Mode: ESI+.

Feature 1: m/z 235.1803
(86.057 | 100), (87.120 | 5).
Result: Ion formula probably C14H23N2O+. Some main peaks are unassigned, so the spectrum may be mixed. RT = 12.5 min CE 35.

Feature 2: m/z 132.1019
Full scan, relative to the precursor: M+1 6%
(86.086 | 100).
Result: Composition C6H14NO2+; not identified further. A better scan would help confirm this. Some main peaks are unassigned, so the spectrum may be mixed. RT = 12.4 min CE 35.

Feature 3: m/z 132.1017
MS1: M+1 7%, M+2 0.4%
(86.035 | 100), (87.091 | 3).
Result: Ion formula probably C6H14NO2+. (p = 0.63). RT = 12.3 min CE 35.

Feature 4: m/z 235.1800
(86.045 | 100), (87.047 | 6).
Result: Ion formula probably C14H23N2O+. Some main peaks are unassigned, so the spectrum may be mixed. RT = 12.4 min CE 35.

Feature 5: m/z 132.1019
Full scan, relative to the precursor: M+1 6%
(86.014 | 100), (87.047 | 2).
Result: Ion formula probably C6H14NO2+. Some main peaks are unassigned, so the spectrum may be mixed. RT = 12.5 min CE 35.

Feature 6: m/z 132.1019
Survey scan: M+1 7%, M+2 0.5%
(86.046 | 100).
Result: Composition C6H14NO2+; not identified further. Some main peaks are unassigned, so the spectrum may be mixed. RT = 12.3 min CE 35.

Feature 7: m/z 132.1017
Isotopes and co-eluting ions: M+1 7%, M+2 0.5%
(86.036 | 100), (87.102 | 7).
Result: Composition C6H14NO2+; not identified further. A better scan would help confirm this. (p = 0.94). RT = 12.3 min CE 35.

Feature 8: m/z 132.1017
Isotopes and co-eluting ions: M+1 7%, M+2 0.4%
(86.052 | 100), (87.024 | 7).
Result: Composition C6H14NO2+; not identified further. A better scan would help confirm this. Some main peaks are unassigned, so the spectrum may be mixed. RT = 12.2 min CE 35.

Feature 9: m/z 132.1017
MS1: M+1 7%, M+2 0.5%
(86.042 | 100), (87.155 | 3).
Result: Composition C6H14NO2+; not identified further. A better scan would help confirm this. Some main peaks are unassigned, so the spectrum may be mixed. RT = 12.3 min CE 35.

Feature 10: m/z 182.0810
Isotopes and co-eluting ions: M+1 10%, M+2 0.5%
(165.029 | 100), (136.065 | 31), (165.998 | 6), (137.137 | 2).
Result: Ion formula probably C9H12NO3+. A better scan would help confirm this. Some main peaks are unassigned, so the spectrum may be mixed. RT = 12.4 min CE 35.

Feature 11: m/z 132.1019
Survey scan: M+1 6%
(86.060 | 100) C4H8NO+ (C2H6O lost).
Result: Composition C6H14NO2+; not identified further. A better scan would help confirm this. (p = 0.96). RT = 12.4 min CE 35.

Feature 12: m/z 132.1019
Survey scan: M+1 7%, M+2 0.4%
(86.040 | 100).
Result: Composition C6H14NO2+; not identified further. A better scan would help confirm this. Some main peaks are unassigned, so the spectrum may be mixed. RT = 12.3 min CE 35.

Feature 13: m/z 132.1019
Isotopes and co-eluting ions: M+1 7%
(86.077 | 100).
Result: Composition C6H14NO2+; not identified further. A better scan would help confirm this. Some main peaks are unassigned, so the spectrum may be mixed. RT = 12.4 min CE 35.

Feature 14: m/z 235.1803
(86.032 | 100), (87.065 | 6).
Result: Ion formula probably C14H23N2O+. Some main peaks are unassigned, so the spectrum may be mixed. RT = 12.4 min CE 35.

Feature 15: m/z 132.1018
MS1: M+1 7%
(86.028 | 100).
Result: Composition C6H14NO2+; not identified further. A better scan would help confirm this. Some main peaks are unassigned, so the spectrum may be mixed. RT = 12.4 min CE 35.

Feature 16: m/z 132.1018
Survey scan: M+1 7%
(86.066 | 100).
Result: Ion formula probably C6H14NO2+. Some main peaks are unassigned, so the spectrum may be mixed. RT = 12.5 min CE 35.

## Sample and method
Source given for the study: Cucurbita maxima
MS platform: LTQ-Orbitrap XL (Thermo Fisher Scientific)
Sample metadata: isolate: KDRI2022_SE67_CM0001; organism: Cucurbita maxima; treatment: boiled; tissue: fruit
Dataset: LC-MS analysis of boiled squash
